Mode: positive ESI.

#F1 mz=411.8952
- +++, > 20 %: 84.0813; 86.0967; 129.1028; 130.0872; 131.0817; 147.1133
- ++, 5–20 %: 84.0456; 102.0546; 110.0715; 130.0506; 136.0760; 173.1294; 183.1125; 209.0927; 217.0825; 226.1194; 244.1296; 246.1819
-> Small ions: 147.1133 C6H15N2O2+, 131.0817 C5H11N2O2+, 130.0872 C6H12NO2+, 130.0506 C5H8NO3+, 110.0715 C5H8N3+, 102.0546 C4H8NO2+, 86.0967 C5H12N+, 84.0813 C5H10N+, 84.0456 C4H6NO+. Retention 190 s.

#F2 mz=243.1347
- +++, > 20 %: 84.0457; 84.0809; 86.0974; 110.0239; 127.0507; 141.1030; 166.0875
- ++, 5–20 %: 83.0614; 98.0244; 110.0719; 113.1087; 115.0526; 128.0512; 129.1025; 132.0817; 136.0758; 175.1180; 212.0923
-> Tentative composition C11H19N2O4+. (p = 0.66). Retention 93 s.
Assigned peaks: 83.0614 C4H7N2+; 84.0457 C4H6NO+; 84.0809 C5H10N+; 86.0974 C5H12N+; 98.0244 C4H4NO2+; 110.0239 C5H4NO2+; 113.1087 C6H13N2+; 127.0507 C5H7N2O2+; 132.0817 C9H10N+; 136.0758 C8H10NO+; 141.1030 C7H13N2O+; 166.0875 C9H12NO2+ loss of C2H7NO2; 212.0923 C10H14NO4+ loss of CH5N

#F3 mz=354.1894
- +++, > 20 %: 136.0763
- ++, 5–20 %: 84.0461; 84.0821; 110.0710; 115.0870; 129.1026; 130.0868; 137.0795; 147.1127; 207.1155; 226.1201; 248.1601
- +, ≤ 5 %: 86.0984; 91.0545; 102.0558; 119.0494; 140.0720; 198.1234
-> Small ions: 147.1127 C6H15N2O2+, 136.0763 C8H10NO+, 115.0870 C5H11N2O+, 110.0710 C5H8N3+. Retention 76 s.

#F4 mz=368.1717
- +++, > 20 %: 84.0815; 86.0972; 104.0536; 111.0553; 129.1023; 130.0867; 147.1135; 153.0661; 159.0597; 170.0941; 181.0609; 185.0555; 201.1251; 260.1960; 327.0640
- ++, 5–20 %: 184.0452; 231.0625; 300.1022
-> Candidate ion formulas, none certain: C19H22N5O3+ 0.09. Small ions: 147.1135 C6H15N2O2+, 111.0553 C5H7N2O+, 86.0972 C5H12N+, 84.0815 C5H10N+. Retention 184 s.

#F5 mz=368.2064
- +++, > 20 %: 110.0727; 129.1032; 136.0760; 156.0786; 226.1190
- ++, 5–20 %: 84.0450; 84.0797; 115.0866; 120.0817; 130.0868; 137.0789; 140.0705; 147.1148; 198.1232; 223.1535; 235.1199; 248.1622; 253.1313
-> Small ions: 130.0868 C6H12NO2+, 115.0866 C5H11N2O+, 84.0450 C4H6NO+. Retention 104 s.

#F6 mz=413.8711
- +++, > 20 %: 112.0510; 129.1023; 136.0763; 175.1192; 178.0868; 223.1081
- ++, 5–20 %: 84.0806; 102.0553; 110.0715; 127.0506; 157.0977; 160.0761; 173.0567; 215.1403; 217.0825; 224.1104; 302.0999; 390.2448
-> Small ions: 136.0763 C8H10NO+, 127.0506 C5H7N2O2+, 110.0715 C5H8N3+, 102.0553 C4H8NO2+, 84.0806 C5H10N+. Retention 181 s.

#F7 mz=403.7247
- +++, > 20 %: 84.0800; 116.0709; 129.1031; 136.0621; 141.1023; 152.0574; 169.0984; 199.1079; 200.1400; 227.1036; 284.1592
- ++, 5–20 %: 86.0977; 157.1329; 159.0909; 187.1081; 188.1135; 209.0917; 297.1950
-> Small ions: 116.0709 C5H10NO2+. Retention 176 s.

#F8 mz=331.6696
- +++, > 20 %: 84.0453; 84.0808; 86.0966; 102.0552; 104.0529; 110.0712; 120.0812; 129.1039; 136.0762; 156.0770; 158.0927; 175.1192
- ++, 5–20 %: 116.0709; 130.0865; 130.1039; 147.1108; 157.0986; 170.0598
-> Small ions: 116.0709 C5H10NO2+, 110.0712 C5H8N3+, 102.0552 C4H8NO2+, 86.0966 C5H12N+, 84.0808 C5H10N+, 84.0453 C4H6NO+. Retention 190 s.

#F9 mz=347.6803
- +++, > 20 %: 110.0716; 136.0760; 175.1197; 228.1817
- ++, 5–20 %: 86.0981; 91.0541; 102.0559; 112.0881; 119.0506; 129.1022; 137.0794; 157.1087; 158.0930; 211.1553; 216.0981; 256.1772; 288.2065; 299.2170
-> Small ions: 110.0716 C5H8N3+, 102.0559 C4H8NO2+, 91.0541 C7H7+. Retention 178 s.

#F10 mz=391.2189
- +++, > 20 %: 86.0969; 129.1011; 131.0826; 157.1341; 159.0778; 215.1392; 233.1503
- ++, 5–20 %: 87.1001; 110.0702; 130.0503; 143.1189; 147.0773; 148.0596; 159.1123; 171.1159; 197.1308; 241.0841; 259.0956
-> Small ions: 147.0773 C5H11N2O3+, 143.1189 C7H15N2O+, 130.0503 C5H8NO3+, 86.0969 C5H12N+. Retention 92 s.

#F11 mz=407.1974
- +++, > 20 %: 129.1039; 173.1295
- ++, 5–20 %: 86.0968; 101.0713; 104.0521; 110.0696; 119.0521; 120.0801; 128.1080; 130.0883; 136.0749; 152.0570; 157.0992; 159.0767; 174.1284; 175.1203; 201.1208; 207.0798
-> Small ions: 174.1284 C12H16N+, 159.0767 C6H11N2O3+, 128.1080 C7H14NO+, 101.0713 C4H9N2O+, 86.0968 C5H12N+. Retention 127 s.

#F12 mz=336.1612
- +++, > 20 %: 120.0815; 159.1132
- ++, 5–20 %: 86.0969; 110.0729; 114.0917; 129.1023; 133.0333; 150.0578; 160.1170
- +, ≤ 5 %: 84.0452; 87.0562; 102.0568; 104.0524; 136.0782; 187.1065; 191.0882
-> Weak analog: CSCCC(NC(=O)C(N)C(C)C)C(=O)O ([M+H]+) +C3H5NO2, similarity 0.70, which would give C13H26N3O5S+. Small ions: 86.0969 C5H12N+. Retention 143 s.

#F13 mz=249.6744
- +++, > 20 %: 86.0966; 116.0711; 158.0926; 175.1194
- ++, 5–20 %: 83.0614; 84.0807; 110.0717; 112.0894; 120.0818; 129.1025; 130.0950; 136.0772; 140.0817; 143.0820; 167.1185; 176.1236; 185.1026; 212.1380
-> No confident match or formula. Retention 180 s.

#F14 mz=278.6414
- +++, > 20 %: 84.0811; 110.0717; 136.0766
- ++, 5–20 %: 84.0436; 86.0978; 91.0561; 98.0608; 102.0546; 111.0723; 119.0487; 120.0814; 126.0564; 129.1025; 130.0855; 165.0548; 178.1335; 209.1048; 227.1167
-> Not annotated. Retention 109 s.

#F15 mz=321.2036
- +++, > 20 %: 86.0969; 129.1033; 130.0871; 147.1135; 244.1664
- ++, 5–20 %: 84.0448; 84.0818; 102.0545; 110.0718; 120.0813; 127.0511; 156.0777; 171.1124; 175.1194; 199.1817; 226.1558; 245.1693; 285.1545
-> Candidate ion formulas, none certain: C15H25N6O2+ 0.09. Small ions: 147.1135 C6H15N2O2+, 130.0871 C6H12NO2+, 86.0969 C5H12N+, 84.0818 C5H10N+, 84.0448 C4H6NO+. Retention 184 s.

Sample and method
Source: Kyphosus
Acquired on: maXis
Study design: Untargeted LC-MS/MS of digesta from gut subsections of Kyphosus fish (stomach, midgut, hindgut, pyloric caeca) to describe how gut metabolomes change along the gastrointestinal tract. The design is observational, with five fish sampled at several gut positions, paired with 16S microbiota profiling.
This injection: material: gut digesta; method: polar C18, ESI positive, DDA, maXis HD; extract: 50% MeOH/H2O; gut section: pyloric caeca
Dataset: Fishgut Samples from Kona June 2019
Tags: fish, gut, GI tract, pyloric caecum, stomach
Repository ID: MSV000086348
